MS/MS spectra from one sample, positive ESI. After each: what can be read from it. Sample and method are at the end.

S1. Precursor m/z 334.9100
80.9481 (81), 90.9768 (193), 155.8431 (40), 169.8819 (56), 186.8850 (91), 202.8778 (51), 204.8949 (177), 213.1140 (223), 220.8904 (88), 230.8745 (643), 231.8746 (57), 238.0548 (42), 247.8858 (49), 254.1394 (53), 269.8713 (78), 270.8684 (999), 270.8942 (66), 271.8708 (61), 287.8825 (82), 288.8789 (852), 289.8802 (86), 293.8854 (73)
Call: Reads as inorganic or metal-containing ion. Estimated probability 0.80. RT 360 s.

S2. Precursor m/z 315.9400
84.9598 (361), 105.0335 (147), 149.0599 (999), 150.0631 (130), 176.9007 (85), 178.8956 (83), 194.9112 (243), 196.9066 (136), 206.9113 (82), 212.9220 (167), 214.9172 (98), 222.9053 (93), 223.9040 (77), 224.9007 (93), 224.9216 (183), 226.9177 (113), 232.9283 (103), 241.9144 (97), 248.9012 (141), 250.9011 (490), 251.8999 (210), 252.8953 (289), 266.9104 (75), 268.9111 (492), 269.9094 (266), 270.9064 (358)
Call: Reads as inorganic or metal-containing ion. Estimated probability 0.80. RT 369 s.

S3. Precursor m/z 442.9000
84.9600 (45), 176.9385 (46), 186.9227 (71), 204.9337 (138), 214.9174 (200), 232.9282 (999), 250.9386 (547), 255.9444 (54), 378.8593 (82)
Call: Reads as inorganic or metal-containing ion. Estimated probability 0.80. RT 370 s.

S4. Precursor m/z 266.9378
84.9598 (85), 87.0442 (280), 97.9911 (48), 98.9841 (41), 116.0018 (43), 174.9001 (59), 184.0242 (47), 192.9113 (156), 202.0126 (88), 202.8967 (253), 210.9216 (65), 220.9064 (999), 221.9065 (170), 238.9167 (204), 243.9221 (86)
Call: Reads as inorganic or metal-containing ion. Estimated probability 0.80. RT 370 s.

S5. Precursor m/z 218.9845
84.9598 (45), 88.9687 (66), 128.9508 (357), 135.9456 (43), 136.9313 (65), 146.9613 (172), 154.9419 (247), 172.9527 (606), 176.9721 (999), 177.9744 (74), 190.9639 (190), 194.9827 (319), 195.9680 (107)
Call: Reads as inorganic or metal-containing ion. Estimated probability 0.80. RT 380 s.

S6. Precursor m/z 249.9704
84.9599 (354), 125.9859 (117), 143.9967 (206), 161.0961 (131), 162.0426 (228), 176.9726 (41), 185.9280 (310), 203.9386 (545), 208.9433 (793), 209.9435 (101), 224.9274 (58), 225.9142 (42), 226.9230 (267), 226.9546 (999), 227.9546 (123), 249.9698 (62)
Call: Reads as inorganic or metal-containing ion. Estimated probability 0.80. RT 388 s.

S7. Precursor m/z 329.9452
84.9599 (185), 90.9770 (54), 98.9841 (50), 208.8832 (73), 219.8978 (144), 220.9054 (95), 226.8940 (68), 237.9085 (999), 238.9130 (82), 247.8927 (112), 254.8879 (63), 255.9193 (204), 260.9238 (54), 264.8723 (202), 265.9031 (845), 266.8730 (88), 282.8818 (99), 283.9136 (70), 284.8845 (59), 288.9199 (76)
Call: Reads as inorganic or metal-containing ion. Estimated probability 0.80. RT 389 s.

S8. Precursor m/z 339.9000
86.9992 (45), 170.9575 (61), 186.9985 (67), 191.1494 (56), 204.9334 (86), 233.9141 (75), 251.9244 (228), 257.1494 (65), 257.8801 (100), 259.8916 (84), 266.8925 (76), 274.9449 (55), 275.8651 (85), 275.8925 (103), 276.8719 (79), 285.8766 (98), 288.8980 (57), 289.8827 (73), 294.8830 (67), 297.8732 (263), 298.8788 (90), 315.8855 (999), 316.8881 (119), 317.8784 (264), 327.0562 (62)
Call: Reads as inorganic or metal-containing ion. Estimated probability 0.80. RT 394 s.

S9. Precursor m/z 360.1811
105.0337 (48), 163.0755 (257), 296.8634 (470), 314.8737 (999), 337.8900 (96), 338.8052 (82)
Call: Ion formula probably C20H26NO5+. Much of the strong signal is not assigned to this ion. RT 399 s.

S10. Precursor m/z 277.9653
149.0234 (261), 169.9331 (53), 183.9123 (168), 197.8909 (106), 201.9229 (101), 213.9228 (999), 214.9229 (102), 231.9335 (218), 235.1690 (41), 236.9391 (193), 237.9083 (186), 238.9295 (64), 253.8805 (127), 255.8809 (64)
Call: Reads as inorganic or metal-containing ion. Estimated probability 0.80. RT 402 s.

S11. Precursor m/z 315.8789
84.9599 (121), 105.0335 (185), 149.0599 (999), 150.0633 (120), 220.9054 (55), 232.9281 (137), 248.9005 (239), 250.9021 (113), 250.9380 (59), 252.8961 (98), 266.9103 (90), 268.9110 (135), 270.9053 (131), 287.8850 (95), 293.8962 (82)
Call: Reads as inorganic or metal-containing ion. Estimated probability 0.80. RT 402 s.

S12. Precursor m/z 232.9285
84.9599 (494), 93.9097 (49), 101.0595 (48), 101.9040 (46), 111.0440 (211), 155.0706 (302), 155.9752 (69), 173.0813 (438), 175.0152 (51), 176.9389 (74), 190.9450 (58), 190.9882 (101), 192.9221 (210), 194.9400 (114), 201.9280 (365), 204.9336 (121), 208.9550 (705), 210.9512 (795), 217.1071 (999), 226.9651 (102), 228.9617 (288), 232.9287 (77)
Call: Reads as inorganic or metal-containing ion. Estimated probability 0.80. RT 408 s.

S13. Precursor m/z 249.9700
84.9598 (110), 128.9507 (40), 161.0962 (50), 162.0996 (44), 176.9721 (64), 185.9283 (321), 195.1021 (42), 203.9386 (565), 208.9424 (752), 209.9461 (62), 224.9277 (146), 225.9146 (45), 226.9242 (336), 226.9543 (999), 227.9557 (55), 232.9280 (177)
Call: Reads as inorganic or metal-containing ion. Estimated probability 0.80. RT 409 s.

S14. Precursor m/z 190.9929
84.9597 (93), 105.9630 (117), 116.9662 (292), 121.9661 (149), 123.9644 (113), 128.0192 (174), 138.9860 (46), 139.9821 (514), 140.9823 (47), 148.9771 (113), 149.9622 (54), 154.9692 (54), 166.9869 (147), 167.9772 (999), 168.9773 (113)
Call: Reads as inorganic or metal-containing ion. Estimated probability 0.80. RT 413 s.

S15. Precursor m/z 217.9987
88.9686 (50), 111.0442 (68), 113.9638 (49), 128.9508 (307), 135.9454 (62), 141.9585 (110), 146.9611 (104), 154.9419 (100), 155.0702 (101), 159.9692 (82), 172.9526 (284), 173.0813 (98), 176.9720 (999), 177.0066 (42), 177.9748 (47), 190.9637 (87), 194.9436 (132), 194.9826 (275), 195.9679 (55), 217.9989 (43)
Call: Reads as inorganic or metal-containing ion. Estimated probability 0.80. RT 417 s.

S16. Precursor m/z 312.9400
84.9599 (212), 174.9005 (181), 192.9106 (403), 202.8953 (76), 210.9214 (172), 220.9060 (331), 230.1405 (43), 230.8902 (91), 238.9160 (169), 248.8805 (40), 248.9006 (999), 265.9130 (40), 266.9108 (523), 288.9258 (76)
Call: Reads as inorganic or metal-containing ion. Estimated probability 0.80. RT 429 s.

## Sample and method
Mass spectrometer: Q Exactive
Run type: blank
Project: ONR RatStudy
